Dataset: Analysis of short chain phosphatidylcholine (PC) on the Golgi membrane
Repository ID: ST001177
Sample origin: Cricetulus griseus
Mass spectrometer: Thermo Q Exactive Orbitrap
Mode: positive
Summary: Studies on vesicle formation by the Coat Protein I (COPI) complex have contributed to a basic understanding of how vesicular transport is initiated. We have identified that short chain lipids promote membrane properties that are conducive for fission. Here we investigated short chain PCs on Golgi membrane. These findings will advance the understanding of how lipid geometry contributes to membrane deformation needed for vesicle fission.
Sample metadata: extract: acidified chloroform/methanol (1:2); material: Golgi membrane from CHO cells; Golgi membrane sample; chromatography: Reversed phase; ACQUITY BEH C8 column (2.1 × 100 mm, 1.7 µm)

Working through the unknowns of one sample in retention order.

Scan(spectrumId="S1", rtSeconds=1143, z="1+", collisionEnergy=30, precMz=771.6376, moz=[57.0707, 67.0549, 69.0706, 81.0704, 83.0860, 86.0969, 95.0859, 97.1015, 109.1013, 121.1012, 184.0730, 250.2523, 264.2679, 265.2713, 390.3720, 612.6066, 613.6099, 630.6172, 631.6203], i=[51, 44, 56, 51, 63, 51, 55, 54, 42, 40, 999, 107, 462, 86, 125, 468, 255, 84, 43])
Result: Composition C44H88N2O6P+; not identified further.

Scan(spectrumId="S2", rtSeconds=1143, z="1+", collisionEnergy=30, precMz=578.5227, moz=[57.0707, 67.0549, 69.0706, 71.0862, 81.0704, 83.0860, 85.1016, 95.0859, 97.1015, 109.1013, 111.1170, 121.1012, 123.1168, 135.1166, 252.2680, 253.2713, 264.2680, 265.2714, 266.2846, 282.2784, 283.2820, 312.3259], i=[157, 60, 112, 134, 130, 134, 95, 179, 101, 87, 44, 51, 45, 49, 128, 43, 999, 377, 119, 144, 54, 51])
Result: By mass alone: 121.1012 C9H13+, 109.1013 C8H13+, 97.1015 C7H13+, 95.0859 C7H11+, 85.1016 C6H13+, 83.0860 C6H11+, 81.0704 C6H9+, 71.0862 C5H11+, 69.0706 C5H9+, 67.0549 C5H7+.

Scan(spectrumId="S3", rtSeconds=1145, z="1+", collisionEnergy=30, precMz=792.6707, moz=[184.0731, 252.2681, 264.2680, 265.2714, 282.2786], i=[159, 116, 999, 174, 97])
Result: Composition C48H90NO7+; not identified further.

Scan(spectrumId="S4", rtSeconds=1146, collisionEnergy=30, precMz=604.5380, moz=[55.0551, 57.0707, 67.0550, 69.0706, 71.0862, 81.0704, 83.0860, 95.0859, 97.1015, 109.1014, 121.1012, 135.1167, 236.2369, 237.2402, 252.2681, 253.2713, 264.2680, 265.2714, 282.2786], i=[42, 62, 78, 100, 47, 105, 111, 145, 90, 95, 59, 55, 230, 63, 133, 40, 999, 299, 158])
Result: By mass alone: 135.1167 C10H15+, 121.1012 C9H13+, 109.1014 C8H13+, 97.1015 C7H13+, 95.0859 C7H11+, 83.0860 C6H11+, 81.0704 C6H9+, 69.0706 C5H9+, 67.0550 C5H7+.

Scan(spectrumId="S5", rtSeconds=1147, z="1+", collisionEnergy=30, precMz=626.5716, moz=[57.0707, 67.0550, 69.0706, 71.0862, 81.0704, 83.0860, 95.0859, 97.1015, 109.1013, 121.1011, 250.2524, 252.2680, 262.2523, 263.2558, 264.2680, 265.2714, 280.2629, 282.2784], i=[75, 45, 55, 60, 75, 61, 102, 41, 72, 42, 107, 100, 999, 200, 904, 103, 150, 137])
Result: Ion formula probably C38H76NO5+.

Scan(spectrumId="S6", rtSeconds=1148, z="1+", collisionEnergy=30, precMz=537.5237, moz=[57.0343, 57.0707, 58.0741, 69.0706, 71.0862, 72.0895, 81.0704, 83.0860, 85.1017, 86.1050, 95.0858, 97.1015, 99.1171, 109.1013, 111.1170, 123.1167], i=[392, 999, 42, 86, 978, 49, 46, 82, 697, 40, 66, 73, 68, 91, 42, 51], ann=["C3H5O+", "C4H9+", "", "C5H9+", "C5H11+", "", "C6H9+", "C6H11+", "C6H13+", "", "C7H11+", "C7H13+", "C7H15+", "C8H13+", "C8H15+", ""])
Result: Ion formula probably C35H69O3+.

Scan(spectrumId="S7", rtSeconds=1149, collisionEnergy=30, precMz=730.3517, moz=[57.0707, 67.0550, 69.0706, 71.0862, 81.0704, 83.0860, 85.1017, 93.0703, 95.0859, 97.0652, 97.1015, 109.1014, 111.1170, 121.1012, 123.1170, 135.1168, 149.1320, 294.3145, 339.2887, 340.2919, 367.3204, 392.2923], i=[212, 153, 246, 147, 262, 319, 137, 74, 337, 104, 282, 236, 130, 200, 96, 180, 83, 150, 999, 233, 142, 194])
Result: By mass alone: 135.1168 C10H15+, 121.1012 C9H13+, 111.1170 C8H15+, 109.1014 C8H13+, 97.1015 C7H13+, 97.0652 C6H9O+, 95.0859 C7H11+, 93.0703 C7H9+, 85.1017 C6H13+, 83.0860 C6H11+, 81.0704 C6H9+, 71.0862 C5H11+, 69.0706 C5H9+, 67.0550 C5H7+. The spectrum may be mixed.

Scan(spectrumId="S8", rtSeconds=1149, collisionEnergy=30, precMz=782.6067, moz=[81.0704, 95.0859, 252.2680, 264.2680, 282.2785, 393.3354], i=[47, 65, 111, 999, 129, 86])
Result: Ion formula probably C45H85NO7P+.
